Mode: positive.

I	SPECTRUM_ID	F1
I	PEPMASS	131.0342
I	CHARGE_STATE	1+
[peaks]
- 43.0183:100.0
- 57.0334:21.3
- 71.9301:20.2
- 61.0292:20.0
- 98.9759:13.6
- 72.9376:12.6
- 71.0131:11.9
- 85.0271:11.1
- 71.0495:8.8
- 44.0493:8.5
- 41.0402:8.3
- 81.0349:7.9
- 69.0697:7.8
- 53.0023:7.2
Neutral losses: C2H4O2 to 71.0131, C2H2O3 to 57.0334. Ion C5H7O4+, likely [M+H]+ of C5H6O4; structure open. (p = 0.86). RT 0.9 min.

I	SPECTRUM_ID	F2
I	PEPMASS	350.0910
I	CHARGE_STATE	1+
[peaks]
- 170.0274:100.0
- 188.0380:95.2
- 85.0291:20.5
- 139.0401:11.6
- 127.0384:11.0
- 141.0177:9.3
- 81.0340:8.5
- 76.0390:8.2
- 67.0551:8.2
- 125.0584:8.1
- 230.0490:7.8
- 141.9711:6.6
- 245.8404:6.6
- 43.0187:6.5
Neutral losses: C6H10O5 to 188.0380, C6H12O6 to 170.0274. Tentative composition C16H16NO8+. This ion alone may not settle the call. Some main peaks are unassigned, so the spectrum may be mixed. RT 2.1 min.

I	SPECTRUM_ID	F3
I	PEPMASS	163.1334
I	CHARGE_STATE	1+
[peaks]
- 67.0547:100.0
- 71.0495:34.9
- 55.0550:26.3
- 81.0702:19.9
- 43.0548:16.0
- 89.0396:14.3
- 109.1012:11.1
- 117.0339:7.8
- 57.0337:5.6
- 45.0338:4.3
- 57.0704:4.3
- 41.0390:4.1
Neutral losses: 3 H2O to 109.1012. Ion C8H19O3+, likely [M+H]+ of C8H18O3; structure open. A better scan would help confirm this. (p = 0.78). RT 2.2 min.

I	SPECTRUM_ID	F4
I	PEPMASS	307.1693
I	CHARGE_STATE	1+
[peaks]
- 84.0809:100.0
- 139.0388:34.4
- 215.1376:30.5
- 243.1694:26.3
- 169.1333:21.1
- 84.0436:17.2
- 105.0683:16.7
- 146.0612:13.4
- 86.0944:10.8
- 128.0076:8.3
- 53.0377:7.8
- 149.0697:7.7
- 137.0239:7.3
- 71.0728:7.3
Small ions: 84.0809 C5H10N+. Possible markers: 84.0809 (lysine or pipecolate immonium). No confident formula. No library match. RT 2.3 min.

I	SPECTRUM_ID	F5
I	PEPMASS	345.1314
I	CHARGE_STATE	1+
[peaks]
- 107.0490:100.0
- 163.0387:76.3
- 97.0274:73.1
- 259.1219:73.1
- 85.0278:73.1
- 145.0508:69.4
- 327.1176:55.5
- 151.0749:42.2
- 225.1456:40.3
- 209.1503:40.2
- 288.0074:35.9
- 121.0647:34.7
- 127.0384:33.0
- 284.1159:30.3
Small ions: 85.0278 C4H5O2+. No confident formula. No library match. RT 2.3 min.

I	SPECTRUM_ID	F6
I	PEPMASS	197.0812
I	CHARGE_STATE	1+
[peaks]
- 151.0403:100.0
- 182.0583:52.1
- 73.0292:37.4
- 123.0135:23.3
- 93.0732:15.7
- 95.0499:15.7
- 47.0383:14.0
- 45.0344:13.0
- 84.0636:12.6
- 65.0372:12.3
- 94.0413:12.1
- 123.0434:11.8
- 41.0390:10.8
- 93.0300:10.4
Neutral losses: C5H8O4 to 65.0372. Ion C10H13O4+, likely [M+H]+ of C10H12O4; structure open. (p = 0.83). RT 2.4 min.

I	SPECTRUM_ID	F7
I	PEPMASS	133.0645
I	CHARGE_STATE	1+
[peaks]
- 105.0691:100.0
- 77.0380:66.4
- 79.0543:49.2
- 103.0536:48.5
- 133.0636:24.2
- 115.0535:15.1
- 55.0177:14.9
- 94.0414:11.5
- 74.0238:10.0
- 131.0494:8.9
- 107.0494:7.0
Neutral losses: H2O to 115.0535, CO to 105.0691, CH2O to 103.0536, C6H6 to 55.0177. Composition C9H9O+; not identified further. (p = 1.00). RT 2.5 min.

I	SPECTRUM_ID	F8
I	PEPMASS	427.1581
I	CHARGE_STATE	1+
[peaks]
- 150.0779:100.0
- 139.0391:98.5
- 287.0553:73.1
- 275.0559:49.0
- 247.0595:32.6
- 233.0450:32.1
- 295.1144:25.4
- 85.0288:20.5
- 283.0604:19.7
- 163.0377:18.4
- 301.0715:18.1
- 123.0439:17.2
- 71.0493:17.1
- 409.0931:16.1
Neutral losses: C5H8O4 to 295.1144. [M+H]+ of C16H22N6O8; best candidate, uncertain: CC(O)C(NC(=O)N(C)c1ncnc2c1ncn2C1OC(CO)C(O)C1O)C(=O)O. Class: Purine nucleosides. (p = 0.50). RT 2.5 min.
Chance of each structure for C16H22N6O8 [M+H]+: CC(O)C(NC(=O)N(C)c1ncnc2c1ncn2C1OC(CO)C(O)C1O)C(=O)O (50%) | not listed (50%)

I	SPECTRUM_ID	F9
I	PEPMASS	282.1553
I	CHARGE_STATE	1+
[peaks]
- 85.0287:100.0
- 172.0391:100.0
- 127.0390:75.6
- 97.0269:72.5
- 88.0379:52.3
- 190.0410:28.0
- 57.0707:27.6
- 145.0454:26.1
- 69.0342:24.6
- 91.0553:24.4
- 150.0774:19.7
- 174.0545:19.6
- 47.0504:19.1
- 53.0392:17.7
Tentative composition C11H24NO7+. This ion alone may not settle the call. RT 2.5 min.

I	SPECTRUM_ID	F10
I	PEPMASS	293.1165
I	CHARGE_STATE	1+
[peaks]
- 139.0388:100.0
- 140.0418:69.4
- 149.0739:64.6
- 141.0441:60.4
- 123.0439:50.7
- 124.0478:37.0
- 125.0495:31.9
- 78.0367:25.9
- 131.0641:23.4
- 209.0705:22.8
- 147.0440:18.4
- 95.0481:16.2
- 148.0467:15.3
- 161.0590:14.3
No confident formula. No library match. RT 2.6 min.

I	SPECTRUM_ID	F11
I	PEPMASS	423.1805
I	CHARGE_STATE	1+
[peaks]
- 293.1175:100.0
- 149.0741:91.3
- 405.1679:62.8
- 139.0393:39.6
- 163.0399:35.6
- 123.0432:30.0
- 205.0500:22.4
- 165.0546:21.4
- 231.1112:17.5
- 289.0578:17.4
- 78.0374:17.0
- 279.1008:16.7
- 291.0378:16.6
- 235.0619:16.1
Neutral losses: H2O to 405.1679. No confident formula. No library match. RT 2.6 min.

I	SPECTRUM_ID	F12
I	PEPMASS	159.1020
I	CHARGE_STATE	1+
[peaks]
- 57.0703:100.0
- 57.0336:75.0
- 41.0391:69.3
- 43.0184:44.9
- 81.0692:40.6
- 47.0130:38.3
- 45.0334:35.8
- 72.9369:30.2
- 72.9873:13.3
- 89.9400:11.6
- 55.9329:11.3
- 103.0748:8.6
Tentative composition C8H15O3+. This ion alone may not settle the call. (p = 0.88). RT 2.6 min.

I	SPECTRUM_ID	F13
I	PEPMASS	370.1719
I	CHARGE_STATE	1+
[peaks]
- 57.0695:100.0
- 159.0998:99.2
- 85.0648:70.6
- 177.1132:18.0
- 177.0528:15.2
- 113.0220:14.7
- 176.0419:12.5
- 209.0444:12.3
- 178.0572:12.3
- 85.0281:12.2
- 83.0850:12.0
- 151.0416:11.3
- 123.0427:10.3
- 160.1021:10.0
Tentative composition C14H28NO10+. (p = 0.60). RT 2.7 min.

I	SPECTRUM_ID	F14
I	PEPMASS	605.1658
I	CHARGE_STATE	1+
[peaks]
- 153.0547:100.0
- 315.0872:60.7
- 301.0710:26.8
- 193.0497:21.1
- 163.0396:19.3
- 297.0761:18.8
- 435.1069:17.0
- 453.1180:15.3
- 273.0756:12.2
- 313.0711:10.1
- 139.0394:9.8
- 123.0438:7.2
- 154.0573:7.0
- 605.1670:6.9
Main product ions: 315.0872 C17H15O6+, 301.0710 C16H13O6+, 297.0761 C17H13O5+, 193.0497 C10H9O4+, 163.0396 C9H7O3+, 153.0547 C8H9O3+. Ion C32H29O12+, likely [M+H]+ of C32H28O12; structure open. Class: Flavonoids. (p = 0.88). RT 2.7 min.

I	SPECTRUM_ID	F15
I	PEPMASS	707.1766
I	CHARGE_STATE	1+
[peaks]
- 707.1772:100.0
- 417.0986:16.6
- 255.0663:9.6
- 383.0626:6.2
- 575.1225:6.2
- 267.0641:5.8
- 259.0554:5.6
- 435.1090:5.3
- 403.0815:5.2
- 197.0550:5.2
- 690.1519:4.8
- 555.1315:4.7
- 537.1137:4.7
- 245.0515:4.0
Candidate ion formulas, none certain: C22H35N4O22+ (100% of fragment height). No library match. RT 2.7 min.

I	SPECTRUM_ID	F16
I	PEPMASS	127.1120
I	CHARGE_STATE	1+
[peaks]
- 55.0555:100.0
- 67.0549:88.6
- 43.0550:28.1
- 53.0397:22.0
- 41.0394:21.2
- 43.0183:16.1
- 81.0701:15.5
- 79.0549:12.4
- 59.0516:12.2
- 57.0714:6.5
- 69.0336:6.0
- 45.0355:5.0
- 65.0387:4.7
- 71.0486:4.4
Neutral losses: C2H6O to 81.0701. Ion C8H15O+, likely [M+H]+ of C8H14O; structure open. (p = 0.89). RT 2.8 min.

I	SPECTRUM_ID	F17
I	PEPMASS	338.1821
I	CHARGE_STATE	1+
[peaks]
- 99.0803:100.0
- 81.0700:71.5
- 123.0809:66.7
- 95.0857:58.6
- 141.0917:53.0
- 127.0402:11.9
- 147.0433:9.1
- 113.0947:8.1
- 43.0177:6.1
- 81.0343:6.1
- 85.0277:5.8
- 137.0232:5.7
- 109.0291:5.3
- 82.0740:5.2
Tentative composition C14H28NO8+. (p = 0.60). RT 2.8 min.
Chance of each structure for C14H24O8 [M+NH4]+: O=C(O)CCCC=CCCOC1OC(CO)C(O)C(O)C1O (19%) | CCC=CCC(CC(=O)O)OC1OC(CO)C(O)C(O)C1O (7%) | not listed (74%)

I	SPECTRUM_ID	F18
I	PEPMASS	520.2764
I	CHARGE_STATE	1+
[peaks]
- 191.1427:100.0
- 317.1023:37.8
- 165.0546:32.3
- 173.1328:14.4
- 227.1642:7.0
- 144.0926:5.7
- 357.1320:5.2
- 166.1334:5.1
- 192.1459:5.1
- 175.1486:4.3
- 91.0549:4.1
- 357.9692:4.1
Peaks explained: 227.1642 C13H23O3+, 191.1427 C13H19O+, 175.1486 C13H19+, 173.1328 C13H17+, 165.0546 C9H9O3+, 91.0549 C7H7+. Tentative composition C24H42NO11+. (p = 0.63). RT 2.9 min.
Chance of each structure for C24H38O11 [M+NH4]+: Eriojaposide A, CC1=CC(=O)CC(C)(C)C1C=CC(C)OC1OC(COC2OCC(O)C(O)C2O)C(O)C(O)C1O (21%) | CC1=CC(=O)CC(C)(C)C1C=CC(C)OC1OC(COC2OC(CO)C(O)C2O)C(O)C(O)C1O (8%) | CC1=CC(=O)CC(C)(C)C1C=CC(C)OC1OC(CO)C(O)C(O)C1OC1OCC(O)(CO)C1O (5%) | CC(=O)C=CC1=C(C)C(OC2OC(COC3OCC(O)C(O)C3O)C(O)C(O)C2O)CCC1(C)C (5%) | 3-Oxo-alpha-ionol 9-[apiosyl-(1->6)-glucoside], CC1=CC(=O)CC(C)(C)C1C=CC(C)OC1OC(COC2OCC(O)(CO)C2O)C(O)C(O)C1O (5%) | not listed (56%)

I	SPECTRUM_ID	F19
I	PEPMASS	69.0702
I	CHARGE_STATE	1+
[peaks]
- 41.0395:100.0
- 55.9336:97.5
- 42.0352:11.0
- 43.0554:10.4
Neutral losses: C2H4 to 41.0395. Composition C5H9+; not identified further. RT 3.0 min.

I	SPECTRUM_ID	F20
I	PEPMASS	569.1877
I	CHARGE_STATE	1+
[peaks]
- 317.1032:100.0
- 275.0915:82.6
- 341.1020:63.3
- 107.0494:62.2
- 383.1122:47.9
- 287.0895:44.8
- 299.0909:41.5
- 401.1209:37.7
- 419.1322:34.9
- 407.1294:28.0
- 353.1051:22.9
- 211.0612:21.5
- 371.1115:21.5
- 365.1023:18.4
Fragments: 341.1020 C19H17O6+, 317.1032 C17H17O6+, 275.0915 C15H15O5+, 107.0494 C7H7O+. [M+H]+ of C26H32O14; a weak lead is O=C(CCc1ccc(O)cc1)c1c(O)cc(O)cc1OC1OC(CO)C(O)C(O)C1OC1OCC(O)C(O)C1O or something close to it. (p = 0.51). RT 3.1 min.

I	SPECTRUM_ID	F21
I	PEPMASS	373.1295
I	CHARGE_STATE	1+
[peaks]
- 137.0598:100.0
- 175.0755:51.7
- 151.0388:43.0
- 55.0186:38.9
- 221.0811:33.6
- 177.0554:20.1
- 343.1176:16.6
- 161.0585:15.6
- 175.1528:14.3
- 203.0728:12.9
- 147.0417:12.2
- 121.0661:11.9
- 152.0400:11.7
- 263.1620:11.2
Neutral losses: CH2O to 343.1176. Ion C20H21O7+, likely [M+H]+ of C20H20O7; structure open. (p = 0.73). RT 3.2 min.
Chance of each structure for C20H20O7 [M+H]+: COc1cc(C2OC(=O)C3C(c4ccc(O)c(OC)c4)OCC23)ccc1O (15%) | not listed (85%)

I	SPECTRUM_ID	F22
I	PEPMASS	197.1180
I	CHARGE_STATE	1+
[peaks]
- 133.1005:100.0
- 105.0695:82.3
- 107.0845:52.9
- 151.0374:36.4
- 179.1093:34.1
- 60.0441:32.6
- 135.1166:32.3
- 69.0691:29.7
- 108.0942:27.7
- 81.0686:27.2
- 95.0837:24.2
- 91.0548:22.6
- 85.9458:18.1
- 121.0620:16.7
Neutral losses: CH2O2 + H2O to 133.1005. Assigned ions: 135.1166 C10H15+, 133.1005 C10H13+, 105.0695 C8H9+, 69.0691 C5H9+. [M+H]+ of C11H16O3; best candidate, uncertain: Loliolide, CC1(C)CC(O)CC2(C)OC(=O)C=C12. RT 3.2 min.

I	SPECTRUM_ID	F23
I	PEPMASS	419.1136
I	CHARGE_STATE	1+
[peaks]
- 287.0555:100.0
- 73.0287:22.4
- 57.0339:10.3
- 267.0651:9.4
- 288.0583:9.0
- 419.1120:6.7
Small ions: 73.0287 C3H5O2+, 57.0339 C3H5O+. Candidate ion formulas, none certain: C24H19O7+ (100% of fragment height); C16H23N2O9S+ (100% of fragment height). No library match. RT 3.2 min.

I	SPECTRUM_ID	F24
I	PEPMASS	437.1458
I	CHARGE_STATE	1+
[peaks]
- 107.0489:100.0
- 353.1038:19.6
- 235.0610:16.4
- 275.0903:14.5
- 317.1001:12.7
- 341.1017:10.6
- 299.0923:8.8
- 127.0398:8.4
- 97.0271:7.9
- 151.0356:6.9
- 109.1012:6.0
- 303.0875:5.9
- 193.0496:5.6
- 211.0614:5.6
Neutral losses: C6H10O5 to 275.0903. [M+H]+ of C21H24O10; a weak lead is Nothofagin, O=C(CCc1ccc(O)cc1)c1c(O)cc(O)c(C2OC(CO)C(O)C(O)C2O)c1O or something close to it. Class: Linear 1,3-diarylpropanoids. (p = 0.69). RT 3.3 min.
Chance of each structure for C21H24O10 [M+H]+: Nothofagin, O=C(CCc1ccc(O)cc1)c1c(O)cc(O)c(C2OC(CO)C(O)C(O)C2O)c1O (22%) | Phloridzin, O=C(CCc1ccc(O)cc1)c1c(O)cc(O)cc1OC1OC(CO)C(O)C(O)C1O (3%) | not listed (75%)

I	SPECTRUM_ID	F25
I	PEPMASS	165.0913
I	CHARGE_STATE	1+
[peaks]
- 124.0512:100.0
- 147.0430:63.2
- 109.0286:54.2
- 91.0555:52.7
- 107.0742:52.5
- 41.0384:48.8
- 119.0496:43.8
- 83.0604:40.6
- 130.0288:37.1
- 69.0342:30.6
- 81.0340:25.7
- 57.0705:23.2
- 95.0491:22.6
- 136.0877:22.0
Neutral losses: C2H6O to 119.0496, C4H8 to 109.0286. Assigned ions: 119.0496 C8H7O+, 109.0286 C6H5O2+, 69.0342 C4H5O+, 41.0384 C3H5+. Ion C10H13O2+, likely [M+H]+ of C10H12O2; structure open. (p = 0.80). RT 3.4 min.
Chance of each structure for C10H12O2 [M+H]+: 4-Isopropylbenzoic acid, CC(C)c1ccc(C(=O)O)cc1 (21%) | not listed (79%)

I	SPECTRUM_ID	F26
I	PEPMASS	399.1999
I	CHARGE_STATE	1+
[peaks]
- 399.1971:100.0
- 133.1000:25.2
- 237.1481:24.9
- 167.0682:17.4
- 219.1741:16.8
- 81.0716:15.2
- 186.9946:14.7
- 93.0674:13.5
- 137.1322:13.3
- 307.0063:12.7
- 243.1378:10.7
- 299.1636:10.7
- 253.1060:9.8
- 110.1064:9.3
Tentative composition C18H32NaO8+. The call may need more than this one scan. (p = 0.51). RT 3.5 min.

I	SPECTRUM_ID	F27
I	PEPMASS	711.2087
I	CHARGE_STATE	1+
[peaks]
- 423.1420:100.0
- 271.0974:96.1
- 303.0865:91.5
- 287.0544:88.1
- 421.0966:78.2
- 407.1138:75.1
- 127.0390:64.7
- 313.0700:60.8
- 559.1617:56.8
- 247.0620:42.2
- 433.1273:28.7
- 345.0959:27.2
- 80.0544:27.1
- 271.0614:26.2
Candidate ion formulas, none certain: C32H40O16P+ (96% of fragment height). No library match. RT 3.6 min.

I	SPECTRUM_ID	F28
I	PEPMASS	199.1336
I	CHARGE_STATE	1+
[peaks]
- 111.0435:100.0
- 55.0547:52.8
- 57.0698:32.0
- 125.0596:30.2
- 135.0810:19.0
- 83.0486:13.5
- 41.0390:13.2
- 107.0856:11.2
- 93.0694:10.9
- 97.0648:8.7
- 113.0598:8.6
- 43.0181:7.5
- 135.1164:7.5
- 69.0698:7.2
Composition C11H19O3+; not identified further. A better scan would help confirm this. (p = 0.91). RT 4.5 min.

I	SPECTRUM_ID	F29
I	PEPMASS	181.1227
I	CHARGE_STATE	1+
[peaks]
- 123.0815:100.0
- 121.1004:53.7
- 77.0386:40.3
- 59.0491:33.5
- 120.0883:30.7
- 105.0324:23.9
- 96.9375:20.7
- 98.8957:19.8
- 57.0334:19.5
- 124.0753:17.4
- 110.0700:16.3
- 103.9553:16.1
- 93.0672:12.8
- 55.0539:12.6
Neutral losses: C2H4O2 to 121.1004. Main product ions: 123.0815 C8H11O+, 77.0386 C6H5+, 59.0491 C3H7O+, 57.0334 C3H5O+. Ion C11H17O2+, likely [M+H]+ of C11H16O2; structure open. RT 4.6 min.

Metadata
Study design: Pooled quality control sample made from 199 apple fruit samples was analysed by data-dependent iterative MS/MS to support metabolite annotation. Runs differ only in collision energy (20 eV or 40 eV) with five injections each.
Sample: method: positive ESI, C18, iterative data-dependent MS/MS, collision energy 20 eV; run type: pooled QC
Project: Apple Fruit Methanolic Extraction of Metabolites - Data Dependent LC-MSMS
